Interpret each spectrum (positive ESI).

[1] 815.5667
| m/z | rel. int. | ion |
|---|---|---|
| 117.093 | 1 | C6H13O2+ |
| 175.135 | 1 | C9H19O3+ |
| 186.125 | 1 |  |
| 233.178 | 1 | C12H25O4+ |
| 244.167 | 1 |  |
| 389.255 | 1 |  |
| 447.296 | 2 |  |
| 505.333 | 2 |  |
| 563.383 | 1 |  |
| 621.419 | 2 |  |
| 679.465 | 1 |  |
| 737.513 | 1 |  |
| 795.550 | 1 |  |
| 815.566 | 100 | C46H81NaO8P+ (precursor) |
Assignment: Ion formula probably C46H81NaO8P+. This ion alone may not settle the call. RT 9.8 min.

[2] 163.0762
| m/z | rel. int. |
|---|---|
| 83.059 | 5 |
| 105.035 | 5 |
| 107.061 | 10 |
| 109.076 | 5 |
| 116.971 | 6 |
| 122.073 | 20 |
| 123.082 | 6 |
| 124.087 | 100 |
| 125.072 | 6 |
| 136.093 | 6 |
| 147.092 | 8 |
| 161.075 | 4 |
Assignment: Ion formula probably C10H11O2+. Some main peaks are unassigned, so the spectrum may be mixed. RT 12.1 min.

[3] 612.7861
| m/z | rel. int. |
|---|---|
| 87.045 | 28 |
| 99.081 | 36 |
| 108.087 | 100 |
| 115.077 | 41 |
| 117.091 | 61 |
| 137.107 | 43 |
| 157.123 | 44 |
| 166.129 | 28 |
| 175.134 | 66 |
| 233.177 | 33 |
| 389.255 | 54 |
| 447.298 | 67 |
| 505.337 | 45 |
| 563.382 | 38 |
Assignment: By mass alone: 87.045 C4H7O2+. RT 10.6 min.

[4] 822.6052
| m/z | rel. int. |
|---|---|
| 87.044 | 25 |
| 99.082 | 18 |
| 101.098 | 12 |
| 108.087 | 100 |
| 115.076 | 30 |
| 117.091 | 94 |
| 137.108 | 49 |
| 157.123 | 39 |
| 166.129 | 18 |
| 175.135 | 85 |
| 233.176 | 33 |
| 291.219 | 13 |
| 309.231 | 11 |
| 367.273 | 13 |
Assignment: By mass alone: 137.108 C8H13N2+, 87.044 C4H7O2+. RT 10.0 min.

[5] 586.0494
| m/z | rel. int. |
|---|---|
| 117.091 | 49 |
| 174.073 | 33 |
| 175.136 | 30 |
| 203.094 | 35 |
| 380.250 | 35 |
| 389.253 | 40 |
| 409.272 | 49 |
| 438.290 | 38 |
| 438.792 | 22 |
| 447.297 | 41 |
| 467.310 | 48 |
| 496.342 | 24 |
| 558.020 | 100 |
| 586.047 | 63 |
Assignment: Losses from the precursor: C2H4 to 558.020. RT 10.3 min.

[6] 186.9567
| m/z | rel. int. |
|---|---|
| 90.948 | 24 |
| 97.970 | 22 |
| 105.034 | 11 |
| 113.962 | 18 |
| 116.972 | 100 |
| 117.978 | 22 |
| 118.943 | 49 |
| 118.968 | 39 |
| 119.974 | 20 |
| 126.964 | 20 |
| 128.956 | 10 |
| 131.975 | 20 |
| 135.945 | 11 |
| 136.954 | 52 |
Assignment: Likely inorganic or metal-containing ion. RT 12.5 min.

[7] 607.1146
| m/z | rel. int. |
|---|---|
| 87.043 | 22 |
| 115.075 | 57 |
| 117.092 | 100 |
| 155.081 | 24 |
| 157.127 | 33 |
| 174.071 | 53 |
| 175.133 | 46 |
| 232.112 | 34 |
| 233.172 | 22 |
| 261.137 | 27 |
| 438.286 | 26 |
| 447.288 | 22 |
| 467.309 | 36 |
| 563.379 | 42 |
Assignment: By mass alone: 87.043 C4H7O2+. RT 10.5 min.

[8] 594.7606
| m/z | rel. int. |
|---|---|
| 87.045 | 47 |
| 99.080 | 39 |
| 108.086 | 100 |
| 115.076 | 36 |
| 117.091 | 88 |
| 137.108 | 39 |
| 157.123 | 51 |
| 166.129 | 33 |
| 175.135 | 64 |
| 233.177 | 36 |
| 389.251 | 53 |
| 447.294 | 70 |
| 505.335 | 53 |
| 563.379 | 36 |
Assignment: By mass alone: 87.045 C4H7O2+. RT 10.4 min.

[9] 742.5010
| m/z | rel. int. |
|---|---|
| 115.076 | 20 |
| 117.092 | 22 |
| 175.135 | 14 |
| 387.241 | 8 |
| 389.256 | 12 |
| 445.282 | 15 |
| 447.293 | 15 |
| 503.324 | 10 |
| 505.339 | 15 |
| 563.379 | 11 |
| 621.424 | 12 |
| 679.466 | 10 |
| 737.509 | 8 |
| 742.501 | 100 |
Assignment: Formula candidates: C40H73NO9P+ (score 0.32, explains 92%). RT 9.5 min.

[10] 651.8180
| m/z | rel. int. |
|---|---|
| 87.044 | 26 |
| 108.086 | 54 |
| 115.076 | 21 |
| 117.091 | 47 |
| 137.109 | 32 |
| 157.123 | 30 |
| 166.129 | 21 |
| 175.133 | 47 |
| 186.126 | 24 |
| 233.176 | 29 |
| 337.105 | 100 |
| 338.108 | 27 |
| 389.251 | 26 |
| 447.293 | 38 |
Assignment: By mass alone: 137.109 C8H13N2+, 87.044 C4H7O2+. RT 11.2 min.

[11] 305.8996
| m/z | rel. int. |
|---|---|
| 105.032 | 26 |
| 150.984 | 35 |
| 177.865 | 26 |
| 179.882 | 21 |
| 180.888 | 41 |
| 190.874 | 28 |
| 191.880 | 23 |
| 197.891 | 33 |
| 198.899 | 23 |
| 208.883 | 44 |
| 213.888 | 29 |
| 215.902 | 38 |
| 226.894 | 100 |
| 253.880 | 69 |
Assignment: Likely inorganic or metal-containing ion. RT 12.4 min.

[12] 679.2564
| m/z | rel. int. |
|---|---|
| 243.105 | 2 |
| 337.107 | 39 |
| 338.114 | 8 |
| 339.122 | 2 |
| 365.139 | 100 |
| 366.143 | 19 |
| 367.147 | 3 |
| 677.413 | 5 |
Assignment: Formula candidates: C33H43O15+ (score 0.24, explains 93%); C31H44NaO15+ (score 0.09, explains 93%). RT 10.1 min.

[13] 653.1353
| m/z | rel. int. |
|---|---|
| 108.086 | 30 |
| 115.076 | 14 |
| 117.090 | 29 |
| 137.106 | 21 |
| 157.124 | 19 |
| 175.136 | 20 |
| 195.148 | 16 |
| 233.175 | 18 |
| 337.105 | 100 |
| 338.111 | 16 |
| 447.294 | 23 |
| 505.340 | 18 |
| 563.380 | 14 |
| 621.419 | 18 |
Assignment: By mass alone: 157.124 C9H17O2+. RT 11.1 min.

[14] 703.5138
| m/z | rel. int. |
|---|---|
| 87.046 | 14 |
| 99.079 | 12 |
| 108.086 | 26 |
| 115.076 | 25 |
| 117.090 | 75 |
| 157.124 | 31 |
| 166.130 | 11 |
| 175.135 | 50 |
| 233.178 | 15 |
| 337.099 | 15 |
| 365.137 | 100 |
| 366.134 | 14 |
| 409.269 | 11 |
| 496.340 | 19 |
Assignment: By mass alone: 157.124 C9H17O2+, 87.046 C4H7O2+. RT 12.1 min.

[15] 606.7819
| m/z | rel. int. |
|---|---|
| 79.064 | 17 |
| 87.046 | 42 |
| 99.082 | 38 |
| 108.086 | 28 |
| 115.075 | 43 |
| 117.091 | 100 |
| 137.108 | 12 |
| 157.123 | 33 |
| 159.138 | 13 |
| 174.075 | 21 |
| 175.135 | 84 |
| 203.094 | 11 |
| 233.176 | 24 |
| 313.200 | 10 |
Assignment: By mass alone: 99.082 C6H11O+, 87.046 C4H7O2+. RT 10.6 min.

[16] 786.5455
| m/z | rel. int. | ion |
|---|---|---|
| 117.092 | 1 | C6H13O2+ |
| 157.104 | 1 |  |
| 175.135 | 1 |  |
| 186.126 | 1 |  |
| 244.167 | 1 |  |
| 389.256 | 1 |  |
| 447.298 | 2 | C25H45NaO3P+ |
| 448.303 | 1 |  |
| 505.336 | 1 |  |
| 563.385 | 1 |  |
| 621.427 | 2 |  |
| 679.459 | 1 |  |
| 737.514 | 1 |  |
| 786.546 | 100 | C44H78NNaO7P+ (precursor) |
Assignment: Probably PC O-36:6, C44H78NO7P, as [M+Na]+. This ion alone may not settle the call. RT 9.6 min.

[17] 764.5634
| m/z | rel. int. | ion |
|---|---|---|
| 59.051 | 13 | C3H7O+ |
| 87.045 | 35 | C4H7O2+ |
| 99.081 | 29 | C6H11O+ |
| 108.087 | 88 |  |
| 115.076 | 57 | C6H11O2+ |
| 117.092 | 100 | C6H13O2+ |
| 137.108 | 50 |  |
| 157.125 | 48 |  |
| 166.130 | 26 |  |
| 175.135 | 84 |  |
| 176.138 | 12 |  |
| 233.177 | 45 | C12H25O4+ |
| 291.219 | 13 |  |
| 367.268 | 13 |  |
Assignment: Tentatively the lipid PC O-36:6 (C44H78NO7P, [M+H]+). A better scan would help confirm this. RT 9.6 min.

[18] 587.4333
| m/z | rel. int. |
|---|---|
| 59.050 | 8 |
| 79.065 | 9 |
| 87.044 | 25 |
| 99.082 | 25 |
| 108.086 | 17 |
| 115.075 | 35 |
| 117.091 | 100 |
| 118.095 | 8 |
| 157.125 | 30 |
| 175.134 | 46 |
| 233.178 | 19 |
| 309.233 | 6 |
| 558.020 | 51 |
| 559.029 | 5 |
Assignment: By mass alone: 87.044 C4H7O2+, 59.050 C3H7O+. RT 10.4 min.

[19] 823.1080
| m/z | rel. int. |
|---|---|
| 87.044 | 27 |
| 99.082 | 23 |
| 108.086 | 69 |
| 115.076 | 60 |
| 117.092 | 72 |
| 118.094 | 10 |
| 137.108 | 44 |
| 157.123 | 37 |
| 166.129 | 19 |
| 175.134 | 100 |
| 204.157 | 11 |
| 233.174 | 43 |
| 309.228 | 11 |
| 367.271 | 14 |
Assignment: By mass alone: 87.044 C4H7O2+. RT 9.9 min.

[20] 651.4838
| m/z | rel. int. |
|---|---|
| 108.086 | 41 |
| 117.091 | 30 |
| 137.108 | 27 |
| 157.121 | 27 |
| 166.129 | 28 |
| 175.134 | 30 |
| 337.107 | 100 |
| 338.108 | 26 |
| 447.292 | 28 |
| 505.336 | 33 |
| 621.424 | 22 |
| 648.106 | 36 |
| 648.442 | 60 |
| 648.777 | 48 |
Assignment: By mass alone: 137.108 C8H13N2+. RT 11.1 min.

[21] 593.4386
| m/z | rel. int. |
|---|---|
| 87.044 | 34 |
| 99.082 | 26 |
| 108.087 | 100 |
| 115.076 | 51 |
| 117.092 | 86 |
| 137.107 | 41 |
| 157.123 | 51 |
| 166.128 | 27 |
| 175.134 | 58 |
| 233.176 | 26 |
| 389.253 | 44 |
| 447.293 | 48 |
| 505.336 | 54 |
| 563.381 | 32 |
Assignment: By mass alone: 87.044 C4H7O2+. RT 10.4 min.

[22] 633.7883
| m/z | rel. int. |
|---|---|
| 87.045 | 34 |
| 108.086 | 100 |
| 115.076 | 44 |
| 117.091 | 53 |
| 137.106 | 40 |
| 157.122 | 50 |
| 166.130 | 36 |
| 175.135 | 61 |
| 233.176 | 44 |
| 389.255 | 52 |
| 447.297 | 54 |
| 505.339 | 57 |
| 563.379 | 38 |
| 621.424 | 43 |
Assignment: By mass alone: 87.045 C4H7O2+. RT 10.8 min.

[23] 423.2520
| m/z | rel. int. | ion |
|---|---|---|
| 117.981 | 6 |  |
| 133.974 | 5 |  |
| 134.986 | 5 | C3H4O4P+ |
| 152.996 | 38 | C3H6O5P+ |
| 162.981 | 23 | C4H4O5P+ |
| 180.991 | 100 | C4H6O6P+ |
| 199.001 | 13 |  |
| 237.057 | 7 |  |
Assignment: Tentatively dibutyl 2-dibutoxyphosphorylbutanedioate, CCCCOC(=O)CC(C(=O)OCCCC)P(=O)(OCCCC)OCCCC (C20H39O7P, [M+H]+). A better scan would help confirm this. RT 10.7 min.
Chance of each structure for C20H39O7P [M+H]+: dibutyl 2-dibutoxyphosphorylbutanedioate, CCCCOC(=O)CC(C(=O)OCCCC)P(=O)(OCCCC)OCCCC 58%; other 42%

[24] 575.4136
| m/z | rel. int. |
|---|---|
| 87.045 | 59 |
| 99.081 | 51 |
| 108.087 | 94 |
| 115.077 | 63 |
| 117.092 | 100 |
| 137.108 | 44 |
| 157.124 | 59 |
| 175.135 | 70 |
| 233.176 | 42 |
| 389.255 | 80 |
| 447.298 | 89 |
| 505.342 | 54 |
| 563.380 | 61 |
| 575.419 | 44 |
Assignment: By mass alone: 157.124 C9H17O2+, 87.045 C4H7O2+. RT 10.2 min.

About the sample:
Species: Homo sapiens
MS platform: maXis
Preparation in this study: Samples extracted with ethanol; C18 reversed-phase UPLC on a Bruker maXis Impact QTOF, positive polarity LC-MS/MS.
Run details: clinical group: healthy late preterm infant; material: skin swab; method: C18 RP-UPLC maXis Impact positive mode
